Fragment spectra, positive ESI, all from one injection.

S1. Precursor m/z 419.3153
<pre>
71.0862 (1.00) C5H11+
149.0233 (0.83) C8H5O3+
57.0706 (0.50) C4H9+
85.1016 (0.44) C6H13+
66.9084 (0.03)
</pre>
Likely formula C26H42O4 ([M+H]+, ion C26H43O4+). Retention 2.0 min.
Chance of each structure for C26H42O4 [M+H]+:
  Diisononyl phthalate, CC(C)CCCCCCOC(=O)c1ccccc1C(=O)OCCCCCCC(C)C, p=30%
  Bis(3,5,5-trimethylhexyl) phthalate, CC(CCOC(=O)c1ccccc1C(=O)OCCC(C)CC(C)(C)C)CC(C)(C)C, p=5%
  bis(2,4-dimethylheptyl) benzene-1,2-dicarboxylate, CCCC(C)CC(C)COC(=O)c1ccccc1C(=O)OCC(C)CC(C)CCC, p=3%
  not listed, p=62%

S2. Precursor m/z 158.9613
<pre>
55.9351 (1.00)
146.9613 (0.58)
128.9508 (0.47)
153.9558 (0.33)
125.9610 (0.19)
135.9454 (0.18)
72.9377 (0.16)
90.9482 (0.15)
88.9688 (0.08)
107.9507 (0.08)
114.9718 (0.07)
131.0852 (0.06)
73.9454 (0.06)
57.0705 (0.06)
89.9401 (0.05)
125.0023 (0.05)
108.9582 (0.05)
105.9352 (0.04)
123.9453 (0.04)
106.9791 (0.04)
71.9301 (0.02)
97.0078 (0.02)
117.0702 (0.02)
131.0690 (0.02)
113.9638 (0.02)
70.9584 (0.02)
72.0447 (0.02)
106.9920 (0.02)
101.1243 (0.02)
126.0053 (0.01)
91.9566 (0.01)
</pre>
Likely inorganic or metal-containing ion. Retention 2.0 min.

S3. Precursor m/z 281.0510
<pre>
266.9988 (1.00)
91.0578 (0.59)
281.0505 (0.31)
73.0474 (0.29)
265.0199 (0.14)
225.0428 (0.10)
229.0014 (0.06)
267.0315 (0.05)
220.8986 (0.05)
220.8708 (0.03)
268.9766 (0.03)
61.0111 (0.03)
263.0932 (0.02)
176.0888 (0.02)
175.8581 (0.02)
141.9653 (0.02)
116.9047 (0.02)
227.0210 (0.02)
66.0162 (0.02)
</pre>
Likely siloxane background ion. Retention 2.0 min.

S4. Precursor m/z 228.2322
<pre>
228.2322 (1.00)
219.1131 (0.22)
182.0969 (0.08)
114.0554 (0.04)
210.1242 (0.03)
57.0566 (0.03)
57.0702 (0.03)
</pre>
Ion formula probably C14H30NO+. A better scan would help confirm this. Retention 2.0 min.

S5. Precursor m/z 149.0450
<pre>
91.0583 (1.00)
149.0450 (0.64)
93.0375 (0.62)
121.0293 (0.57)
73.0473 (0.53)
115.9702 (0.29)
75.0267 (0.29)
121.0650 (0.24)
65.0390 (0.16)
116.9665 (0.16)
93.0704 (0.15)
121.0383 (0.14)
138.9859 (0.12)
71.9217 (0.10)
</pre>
No confident match or formula. Retention 2.0 min.

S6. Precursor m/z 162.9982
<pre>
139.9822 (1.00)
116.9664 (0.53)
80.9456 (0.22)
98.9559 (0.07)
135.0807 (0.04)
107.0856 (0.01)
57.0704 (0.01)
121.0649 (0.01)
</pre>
Likely inorganic or metal-containing ion. Retention 2.0 min.

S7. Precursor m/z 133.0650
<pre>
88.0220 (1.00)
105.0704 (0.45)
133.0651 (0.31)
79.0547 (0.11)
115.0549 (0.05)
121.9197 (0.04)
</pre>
Ion formula C9H9O+; adduct and structure open. Much of the strong signal is not assigned to this ion. Retention 2.1 min.

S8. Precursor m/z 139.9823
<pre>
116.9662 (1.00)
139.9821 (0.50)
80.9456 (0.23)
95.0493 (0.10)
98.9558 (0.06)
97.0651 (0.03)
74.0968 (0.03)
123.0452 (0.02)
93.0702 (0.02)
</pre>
Likely inorganic or metal-containing ion. Retention 2.1 min.

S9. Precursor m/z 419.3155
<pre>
71.0862 (1.00) C5H11+
149.0235 (0.82) C8H5O3+
57.0706 (0.54) C4H9+
85.1016 (0.48) C6H13+
167.0332 (0.07) C8H7O4+
72.9604 (0.04)
</pre>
Likely formula C26H42O4 ([M+H]+, ion C26H43O4+). Retention 2.1 min.
Chance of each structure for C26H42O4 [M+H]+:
  Diisononyl phthalate, CC(C)CCCCCCOC(=O)c1ccccc1C(=O)OCCCCCCC(C)C, p=30%
  Bis(3,5,5-trimethylhexyl) phthalate, CC(CCOC(=O)c1ccccc1C(=O)OCCC(C)CC(C)(C)C)CC(C)(C)C, p=5%
  bis(2,4-dimethylheptyl) benzene-1,2-dicarboxylate, CCCC(C)CC(C)COC(=O)c1ccccc1C(=O)OCC(C)CC(C)CCC, p=3%
  not listed, p=62%

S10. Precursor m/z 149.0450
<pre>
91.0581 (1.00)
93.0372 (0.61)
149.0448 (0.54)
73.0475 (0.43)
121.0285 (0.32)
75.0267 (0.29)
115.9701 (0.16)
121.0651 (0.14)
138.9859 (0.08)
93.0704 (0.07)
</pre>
No annotation. Retention 2.1 min.

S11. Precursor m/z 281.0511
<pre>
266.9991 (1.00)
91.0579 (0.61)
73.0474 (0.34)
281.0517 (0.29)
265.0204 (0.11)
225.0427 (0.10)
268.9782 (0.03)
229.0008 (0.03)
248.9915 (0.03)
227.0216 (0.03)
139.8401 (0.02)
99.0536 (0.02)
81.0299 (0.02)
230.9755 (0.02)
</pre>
Likely siloxane background ion. Retention 2.1 min.

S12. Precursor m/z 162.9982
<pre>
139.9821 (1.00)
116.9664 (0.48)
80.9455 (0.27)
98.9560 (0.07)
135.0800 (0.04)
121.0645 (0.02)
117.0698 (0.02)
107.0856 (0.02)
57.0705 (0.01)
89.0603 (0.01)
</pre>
Likely inorganic or metal-containing ion. Retention 2.1 min.

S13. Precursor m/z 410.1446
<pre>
248.0917 (1.00) C13H14NO4+
206.0807 (0.32) C11H12NO3+
85.0290 (0.10) C4H5O2+
189.0585 (0.04)
87.0441 (0.03)
</pre>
Likely formula C19H23NO9 ([M+H]+, ion C19H24NO9+). Retention 2.1 min.

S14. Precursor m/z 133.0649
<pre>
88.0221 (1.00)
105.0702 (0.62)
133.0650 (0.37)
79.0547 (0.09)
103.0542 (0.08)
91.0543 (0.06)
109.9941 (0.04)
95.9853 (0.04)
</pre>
Ion formula C9H9O+; adduct and structure open. Much of the strong signal is not assigned to this ion. Retention 2.1 min.

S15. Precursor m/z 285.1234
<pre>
267.1129 (1.00) C16H15N2O2+
223.0865 (0.34) C14H11N2O+
249.1017 (0.10) C16H13N2O+
221.2132 (0.09)
211.0864 (0.08) C13H11N2O+
268.9781 (0.07)
185.0715 (0.05) C11H9N2O+
270.9739 (0.04)
285.1223 (0.03) precursor
146.1161 (0.03)
</pre>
[M+H]+ of C16H16N2O3; a weak lead is Fusarindole D, O=C(CCC(O)CO)c1nccc2c1[nH]c1ccccc12 or something close to it. Retention 2.2 min.
Chance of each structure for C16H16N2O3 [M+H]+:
  Fusarindole D, O=C(CCC(O)CO)c1nccc2c1[nH]c1ccccc12, p=31%
  Fusarindole E, O=C(c1nccc2c1[nH]c1ccccc12)C(O)CCCO, p=8%
  CC(O)C(O)CC(=O)c1nccc2c1[nH]c1ccccc12 (in silico), p=3%
  not listed, p=58%

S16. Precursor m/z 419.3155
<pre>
71.0861 (1.00) C5H11+
149.0234 (0.90) C8H5O3+
57.0706 (0.57) C4H9+
85.1016 (0.45) C6H13+
192.0669 (0.03)
</pre>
Likely formula C26H42O4 ([M+H]+, ion C26H43O4+). Retention 2.2 min.
Chance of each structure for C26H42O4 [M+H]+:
  Diisononyl phthalate, CC(C)CCCCCCOC(=O)c1ccccc1C(=O)OCCCCCCC(C)C, p=30%
  Bis(3,5,5-trimethylhexyl) phthalate, CC(CCOC(=O)c1ccccc1C(=O)OCCC(C)CC(C)(C)C)CC(C)(C)C, p=5%
  bis(2,4-dimethylheptyl) benzene-1,2-dicarboxylate, CCCC(C)CC(C)COC(=O)c1ccccc1C(=O)OCC(C)CC(C)CCC, p=3%
  not listed, p=62%

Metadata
Listed for the study as a whole: Botrytis cinerea, Bacillus subtilis
MS platform: Q Exactive HF
Method: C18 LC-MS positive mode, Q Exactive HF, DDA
Dataset: Botrytis-Bacillus - Interaction
Keywords: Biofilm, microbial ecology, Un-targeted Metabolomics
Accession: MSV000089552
